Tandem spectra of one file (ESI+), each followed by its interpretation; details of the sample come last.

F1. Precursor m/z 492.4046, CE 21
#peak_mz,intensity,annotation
85.101,3,
102.128,100,C6H16N+
158.964,4,
492.404,8,C30H54NO4+ precursor
Annotation?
[M+H]+ of C30H53NO4; a weak lead is CCCCCCNC(=O)CCC(C)C1CCC2C3C(O)CC4CC(O)CCC4(C)C3CC(O)C12C or something close to it. RT 1683 s.
Structure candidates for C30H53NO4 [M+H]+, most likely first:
  CCCCCCNC(=O)CCC(C)C1CCC2C3C(O)CC4CC(O)CCC4(C)C3CC(O)C12C 24%
  CCCCCCNC(=O)CCC(C)C1CCC2C3C(O)C(O)C4CC(O)CCC4(C)C3CCC12C (in silico) 4%
  none of these 72%

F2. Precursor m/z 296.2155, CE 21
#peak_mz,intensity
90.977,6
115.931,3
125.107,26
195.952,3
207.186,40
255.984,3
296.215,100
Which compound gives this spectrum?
Formula candidates: C16H30N3S+ 0.62. Assuming C16H30N3S+: peaks explained: 207.186 C13H23N2+, 125.107 C7H13N2+. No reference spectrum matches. RT 1680 s.

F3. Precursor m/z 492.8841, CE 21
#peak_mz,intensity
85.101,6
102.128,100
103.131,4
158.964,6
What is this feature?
Formula: undetermined. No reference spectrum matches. The spectrum may be mixed. RT 1681 s.

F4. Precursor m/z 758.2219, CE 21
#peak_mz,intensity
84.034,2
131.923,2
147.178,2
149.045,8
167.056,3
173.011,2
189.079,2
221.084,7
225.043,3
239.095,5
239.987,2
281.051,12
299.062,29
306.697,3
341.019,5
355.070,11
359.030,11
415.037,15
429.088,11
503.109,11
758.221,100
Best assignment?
Formula: undetermined. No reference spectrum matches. RT 1680 s.

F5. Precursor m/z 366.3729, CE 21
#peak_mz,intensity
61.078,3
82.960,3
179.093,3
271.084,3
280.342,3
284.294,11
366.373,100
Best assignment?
Tentative composition C24H48NO+. RT 1680 s.

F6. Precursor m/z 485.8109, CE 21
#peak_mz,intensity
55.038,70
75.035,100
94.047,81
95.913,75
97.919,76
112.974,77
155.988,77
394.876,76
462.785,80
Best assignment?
Reads as inorganic or metal-containing ion. RT 1681 s.

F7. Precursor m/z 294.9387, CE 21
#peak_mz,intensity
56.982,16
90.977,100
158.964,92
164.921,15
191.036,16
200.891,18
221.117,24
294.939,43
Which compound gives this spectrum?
Reads as inorganic or metal-containing ion. RT 1681 s.

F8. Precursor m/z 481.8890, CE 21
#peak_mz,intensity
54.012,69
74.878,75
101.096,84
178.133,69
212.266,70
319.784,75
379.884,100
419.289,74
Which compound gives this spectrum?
Reads as inorganic or metal-containing ion. This scan alone may not settle the call. RT 1681 s.

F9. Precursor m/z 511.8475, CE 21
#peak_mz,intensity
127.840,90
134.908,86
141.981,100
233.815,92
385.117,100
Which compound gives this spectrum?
Reads as inorganic or metal-containing ion. RT 1681 s.

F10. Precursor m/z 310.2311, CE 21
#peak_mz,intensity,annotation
51.914,8,
108.978,9,
110.847,8,
118.904,8,
125.107,24,C7H13N2+ (C10H19NS lost)
147.945,9,
207.186,35,C13H23N2+ (C4H9NS lost)
310.231,100,C17H32N3S+ precursor
What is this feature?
Tentatively N,N'-dicyclohexylthiomorpholine-4-carboximidamide, C1CCC(N=C(NC2CCCCC2)N2CCSCC2)CC1 (C17H31N3S, [M+H]+). This scan alone may not settle the call. RT 1682 s.
Structure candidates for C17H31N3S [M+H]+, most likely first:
  N,N'-dicyclohexylthiomorpholine-4-carboximidamide, C1CCC(N=C(NC2CCCCC2)N2CCSCC2)CC1 52%
  none of these 48%

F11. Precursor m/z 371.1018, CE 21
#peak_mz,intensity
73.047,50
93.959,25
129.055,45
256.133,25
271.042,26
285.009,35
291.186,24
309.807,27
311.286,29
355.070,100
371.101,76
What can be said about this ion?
Reads as siloxane background ion. The spectrum may be mixed. RT 1683 s.

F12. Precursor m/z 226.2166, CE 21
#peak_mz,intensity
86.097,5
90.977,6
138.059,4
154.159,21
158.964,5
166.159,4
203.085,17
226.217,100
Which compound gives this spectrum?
Composition C14H28NO+; not identified further. This scan alone may not settle the call. RT 1681 s.

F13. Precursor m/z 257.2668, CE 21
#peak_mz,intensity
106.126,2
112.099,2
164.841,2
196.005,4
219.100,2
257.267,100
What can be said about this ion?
Tentative composition C16H34NO+. The selected precursor is its M+1 isotope peak. RT 1680 s.

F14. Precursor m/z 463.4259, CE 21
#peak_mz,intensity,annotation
60.911,14,
74.096,86,C4H12N+
75.959,11,
80.042,15,
173.024,12,
200.108,11,
238.170,13,
272.254,13,
338.341,100,C22H44NO+ (C7H11NO lost)
463.425,42,C29H55N2O2+ precursor
Annotation?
Tentative composition C29H55N2O2+. This scan alone may not settle the call. RT 1681 s.

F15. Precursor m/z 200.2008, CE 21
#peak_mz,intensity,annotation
48.980,1,
99.124,1,
104.875,1,
140.143,33,C9H18N+ (C3H8O lost)
200.201,100,C12H26NO+ precursor
Which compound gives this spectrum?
Ion C12H26NO+, likely [M+H]+ of C12H25NO; structure open. RT 1682 s.

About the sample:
Organism: Homo sapiens; human cytomegalovirus
Mass spectrometer: Thermo Orbitrap Exploris 240
Time: 72 hours post infection
Treatment: HCMV infection with vehicle (water)
Material: cultured primary fibroblast cells
Method: positive mode, reversed phase C18
Strain: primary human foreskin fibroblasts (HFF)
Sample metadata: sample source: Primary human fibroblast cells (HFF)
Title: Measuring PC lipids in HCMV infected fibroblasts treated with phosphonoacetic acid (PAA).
